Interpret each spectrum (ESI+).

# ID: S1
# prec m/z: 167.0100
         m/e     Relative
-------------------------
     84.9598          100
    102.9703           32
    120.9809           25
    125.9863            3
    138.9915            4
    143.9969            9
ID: Reads as calcium adduct ion (CaC3H8N2O2Na+). RT 565 s.

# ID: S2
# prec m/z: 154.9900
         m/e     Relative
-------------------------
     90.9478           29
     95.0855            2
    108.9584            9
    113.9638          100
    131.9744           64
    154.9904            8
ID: Reads as iron adduct ion (FeC4H7N2O+). RT 568 s.

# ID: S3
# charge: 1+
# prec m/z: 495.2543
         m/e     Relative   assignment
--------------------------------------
     79.0542            2
     81.0700            7      C6H9+
     83.0856            2
     89.0420           83
     93.0704            2
     95.0854            7     C7H11+
     98.9842            2
    107.0524            3
    107.0855            2
    109.1016            4
    119.0859            3
    124.9999           80
    147.1167            2
    184.0735            2
    187.0190          100
    309.2414           12
    447.3436            2
ID: Ion formula probably C20H36N6NaO7+. The call may need more than this one scan. RT 570 s.

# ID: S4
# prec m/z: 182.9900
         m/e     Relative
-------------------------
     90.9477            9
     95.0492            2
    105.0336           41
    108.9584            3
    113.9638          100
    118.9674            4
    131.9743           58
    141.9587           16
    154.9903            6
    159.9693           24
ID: Likely inorganic or metal-containing ion. RT 580 s.

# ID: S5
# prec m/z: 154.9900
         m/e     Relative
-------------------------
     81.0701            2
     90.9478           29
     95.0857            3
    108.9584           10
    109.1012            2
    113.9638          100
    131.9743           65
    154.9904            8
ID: Reads as iron adduct ion (FeC4H7N2O+). RT 581 s.

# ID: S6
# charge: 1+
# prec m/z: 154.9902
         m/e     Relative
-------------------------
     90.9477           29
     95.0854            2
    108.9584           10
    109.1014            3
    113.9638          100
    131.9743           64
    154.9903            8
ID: Reads as iron adduct ion (FeC4H7N2O+). RT 587 s.

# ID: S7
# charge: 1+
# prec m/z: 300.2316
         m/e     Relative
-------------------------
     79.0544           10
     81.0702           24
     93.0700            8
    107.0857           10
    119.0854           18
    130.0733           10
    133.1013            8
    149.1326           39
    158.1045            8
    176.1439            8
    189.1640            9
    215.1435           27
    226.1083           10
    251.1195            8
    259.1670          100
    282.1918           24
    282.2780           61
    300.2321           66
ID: Ion formula probably C20H30NO+. This scan alone may not settle the call. RT 589 s.

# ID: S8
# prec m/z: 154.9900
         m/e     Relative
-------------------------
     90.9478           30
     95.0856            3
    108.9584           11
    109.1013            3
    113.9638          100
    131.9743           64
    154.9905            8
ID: Reads as iron adduct ion (FeC4H7N2O+). RT 594 s.

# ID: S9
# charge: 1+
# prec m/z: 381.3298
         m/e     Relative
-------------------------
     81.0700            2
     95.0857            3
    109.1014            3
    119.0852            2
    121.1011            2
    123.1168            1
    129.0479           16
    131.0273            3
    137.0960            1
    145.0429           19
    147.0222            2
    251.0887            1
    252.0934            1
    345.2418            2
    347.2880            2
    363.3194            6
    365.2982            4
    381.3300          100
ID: Precursor loses H2O to 363.3194. Low-mass fragments fit 121.1011 C9H13+, 119.0852 C9H11+, 109.1014 C8H13+, 95.0857 C7H11+, 81.0700 C6H9+. RT 601 s.

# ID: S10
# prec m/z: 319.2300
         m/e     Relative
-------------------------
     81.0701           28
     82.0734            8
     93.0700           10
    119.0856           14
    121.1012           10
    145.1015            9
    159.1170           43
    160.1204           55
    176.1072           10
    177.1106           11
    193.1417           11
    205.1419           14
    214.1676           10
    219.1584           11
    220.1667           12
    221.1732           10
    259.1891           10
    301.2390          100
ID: The ion at 160.1204 would be the monomer if this is a proton-bound dimer. Low-mass fragments fit 119.0856 C9H11+, 93.0700 C7H9+, 81.0701 C6H9+. RT 605 s.

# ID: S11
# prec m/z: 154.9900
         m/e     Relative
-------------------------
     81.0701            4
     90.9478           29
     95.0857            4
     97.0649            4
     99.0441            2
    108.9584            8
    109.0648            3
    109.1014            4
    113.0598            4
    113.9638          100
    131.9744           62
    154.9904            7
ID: Reads as iron adduct ion (FeC4H7N2O+). RT 608 s.

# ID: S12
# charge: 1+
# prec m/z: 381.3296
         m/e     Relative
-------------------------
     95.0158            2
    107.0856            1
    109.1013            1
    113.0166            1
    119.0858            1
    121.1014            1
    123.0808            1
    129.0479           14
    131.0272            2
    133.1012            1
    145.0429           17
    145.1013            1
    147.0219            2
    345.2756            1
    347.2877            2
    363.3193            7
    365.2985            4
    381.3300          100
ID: Precursor loses H2O to 363.3193. Low-mass fragments fit 123.0808 C8H11O+, 121.1014 C9H13+, 109.1013 C8H13+. RT 610 s.

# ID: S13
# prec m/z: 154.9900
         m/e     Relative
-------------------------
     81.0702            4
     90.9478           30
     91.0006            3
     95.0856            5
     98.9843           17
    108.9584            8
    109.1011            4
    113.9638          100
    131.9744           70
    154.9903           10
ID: Likely inorganic or metal-containing ion. RT 614 s.

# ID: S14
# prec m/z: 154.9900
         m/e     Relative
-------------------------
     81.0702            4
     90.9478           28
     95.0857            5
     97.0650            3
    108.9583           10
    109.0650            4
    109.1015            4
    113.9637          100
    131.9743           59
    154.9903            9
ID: Reads as iron adduct ion (FeC4H7N2O+). RT 625 s.

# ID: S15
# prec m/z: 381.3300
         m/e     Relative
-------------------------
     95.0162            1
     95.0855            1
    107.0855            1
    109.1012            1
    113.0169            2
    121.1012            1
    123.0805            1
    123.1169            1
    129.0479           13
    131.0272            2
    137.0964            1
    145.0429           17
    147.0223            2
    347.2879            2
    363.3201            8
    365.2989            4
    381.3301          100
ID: Precursor loses H2O to 363.3201. Low-mass fragments fit 137.0964 C9H13O+, 123.1169 C9H15+, 123.0805 C8H11O+, 121.1012 C9H13+, 109.1012 C8H13+, 95.0855 C7H11+. RT 625 s.

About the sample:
Species: Pseudo-nitzschia delicatissima
MS platform: Q-Exactive
This injection: material: culture dissolved organic matter; extract: filtered (DOM)
Project: Pseudonitzschia Metabolomes
Accession: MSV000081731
